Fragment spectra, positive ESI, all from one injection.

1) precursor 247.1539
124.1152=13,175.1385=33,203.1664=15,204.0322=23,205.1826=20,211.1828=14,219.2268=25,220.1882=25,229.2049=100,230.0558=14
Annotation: Unknown. RT 5.0 min.

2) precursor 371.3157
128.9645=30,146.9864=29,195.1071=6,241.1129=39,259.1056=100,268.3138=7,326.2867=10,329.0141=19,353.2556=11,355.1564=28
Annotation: Composition C22H43O4+; not identified further. This scan alone may not settle the call. Much of the strong signal is not assigned to this ion. RT 5.7 min.

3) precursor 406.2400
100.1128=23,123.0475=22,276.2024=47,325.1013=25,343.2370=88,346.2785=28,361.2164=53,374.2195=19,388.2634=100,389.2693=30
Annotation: By mass alone: 100.1128 C6H14N+. RT 6.7 min.

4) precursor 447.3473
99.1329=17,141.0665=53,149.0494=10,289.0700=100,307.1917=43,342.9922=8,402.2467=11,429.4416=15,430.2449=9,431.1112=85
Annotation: Ion formula probably C28H47O4+. Much of the strong signal is not assigned to this ion. RT 6.8 min.

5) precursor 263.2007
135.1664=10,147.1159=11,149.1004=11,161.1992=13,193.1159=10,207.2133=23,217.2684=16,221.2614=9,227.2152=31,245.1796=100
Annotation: Composition C17H27O2+; not identified further. This scan alone may not settle the call. Much of the strong signal is not assigned to this ion. RT 7.5 min.

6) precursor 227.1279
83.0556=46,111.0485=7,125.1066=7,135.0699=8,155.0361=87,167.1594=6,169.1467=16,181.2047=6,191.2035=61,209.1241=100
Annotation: Ion formula probably C12H19O4+. This scan alone may not settle the call. Much of the strong signal is not assigned to this ion. RT 7.7 min.

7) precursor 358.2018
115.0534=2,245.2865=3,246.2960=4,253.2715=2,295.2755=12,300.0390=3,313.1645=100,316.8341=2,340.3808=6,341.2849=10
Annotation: Ion formula probably C21H28NO4+. This scan alone may not settle the call. RT 7.7 min.

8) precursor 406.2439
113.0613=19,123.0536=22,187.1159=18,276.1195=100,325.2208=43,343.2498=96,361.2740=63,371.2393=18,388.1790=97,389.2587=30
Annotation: No annotation. RT 7.9 min.

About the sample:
Species: Mus musculus
Instrument: LTQ Orbitrap Velos
This injection: method: lipidomics LC-MS/MS positive mode, LTQ Orbitrap Velos; time: 4 days; material: lung
Title: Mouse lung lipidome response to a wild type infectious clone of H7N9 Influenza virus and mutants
